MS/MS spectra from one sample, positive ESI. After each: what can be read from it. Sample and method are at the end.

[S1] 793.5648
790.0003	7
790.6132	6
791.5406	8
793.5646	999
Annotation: Tentative composition C40H82NaO13+. This ion alone may not settle the call. Retention 456 s.

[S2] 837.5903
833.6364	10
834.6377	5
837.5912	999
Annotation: Tentative composition C42H86NaO14+. This ion alone may not settle the call. Retention 457 s.

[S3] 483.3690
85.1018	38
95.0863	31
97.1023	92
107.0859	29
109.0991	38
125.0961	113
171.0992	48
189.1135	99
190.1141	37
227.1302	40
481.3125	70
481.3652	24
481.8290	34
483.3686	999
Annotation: Tentative composition C28H51O6+. This scan alone may not settle the call. Retention 457 s.

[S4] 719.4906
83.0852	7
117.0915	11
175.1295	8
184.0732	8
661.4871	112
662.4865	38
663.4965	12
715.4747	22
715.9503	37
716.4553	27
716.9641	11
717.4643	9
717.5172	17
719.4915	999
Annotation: Tentative composition C36H72NaO12+. Retention 457 s.

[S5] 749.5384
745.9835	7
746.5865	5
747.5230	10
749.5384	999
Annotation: Tentative composition C38H78NaO12+. This ion alone may not settle the call. Retention 457 s.

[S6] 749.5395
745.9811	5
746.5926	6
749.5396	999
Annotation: Tentative composition C38H78NaO12+. This ion alone may not settle the call. Retention 457 s.

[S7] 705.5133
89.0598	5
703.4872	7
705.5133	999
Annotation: Tentative composition C36H74NaO11+. This ion alone may not settle the call. Retention 458 s.

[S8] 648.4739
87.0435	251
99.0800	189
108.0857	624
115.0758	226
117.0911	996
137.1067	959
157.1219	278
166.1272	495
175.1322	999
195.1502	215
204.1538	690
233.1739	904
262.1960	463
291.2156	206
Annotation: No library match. Formula: undetermined. Fragments with one fitting formula: 137.1067 C8H13N2+, 117.0911 C6H13O2+, 115.0758 C6H11O2+, 87.0435 C4H7O2+. Retention 460 s.

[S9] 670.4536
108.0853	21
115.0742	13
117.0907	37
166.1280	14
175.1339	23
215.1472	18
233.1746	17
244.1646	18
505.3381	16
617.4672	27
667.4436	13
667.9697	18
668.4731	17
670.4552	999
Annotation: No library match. Formula: undetermined. Retention 460 s.

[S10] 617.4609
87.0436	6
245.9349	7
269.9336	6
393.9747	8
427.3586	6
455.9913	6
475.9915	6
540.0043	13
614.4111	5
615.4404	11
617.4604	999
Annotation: Tentative composition C32H66NaO9+. This ion alone may not settle the call. Retention 461 s.

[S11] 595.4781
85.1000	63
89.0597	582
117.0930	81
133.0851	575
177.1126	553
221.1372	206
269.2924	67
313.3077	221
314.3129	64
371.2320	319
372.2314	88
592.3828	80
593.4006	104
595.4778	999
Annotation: C32H67O9+; most likely C32H66O9 as [M+H]+. No structure assigned. This scan alone may not settle the call. Retention 463 s.
Ranked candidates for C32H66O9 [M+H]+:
- CCCCCCCCCCCCCCCCOCCOCCOCCOCCOCCOCCOCCOCCO, p=0.31
- CCCCCCCCCCCCCCCCC(O)COCCOCCOCCOCCOCCOCCOCCO, p=0.04
- none of these, p=0.65

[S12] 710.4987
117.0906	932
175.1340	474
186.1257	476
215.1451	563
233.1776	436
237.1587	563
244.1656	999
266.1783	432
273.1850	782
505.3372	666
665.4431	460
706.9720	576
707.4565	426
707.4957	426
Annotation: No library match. Formula: undetermined. Precursor loses C2H7N to 665.4431. Retention 465 s.

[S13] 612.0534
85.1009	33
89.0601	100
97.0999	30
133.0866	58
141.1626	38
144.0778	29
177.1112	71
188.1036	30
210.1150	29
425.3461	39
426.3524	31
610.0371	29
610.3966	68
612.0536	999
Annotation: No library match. Formula: undetermined. Fragments with one fitting formula: 133.0866 C6H13O3+, 89.0601 C4H9O2+, 85.1009 C6H13+. Retention 466 s.

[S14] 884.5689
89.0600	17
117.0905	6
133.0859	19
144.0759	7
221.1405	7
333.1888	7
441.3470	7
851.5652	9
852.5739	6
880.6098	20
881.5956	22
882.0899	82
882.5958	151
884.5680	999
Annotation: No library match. Formula: undetermined. Fragments with one fitting formula: 133.0859 C6H13O3+, 89.0600 C4H9O2+. Retention 467 s.

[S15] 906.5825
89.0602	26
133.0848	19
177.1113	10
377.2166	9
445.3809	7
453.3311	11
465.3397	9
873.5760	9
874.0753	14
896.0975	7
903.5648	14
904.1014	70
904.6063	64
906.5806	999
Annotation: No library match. Formula: undetermined. Fragments with one fitting formula: 89.0602 C4H9O2+. Retention 467 s.
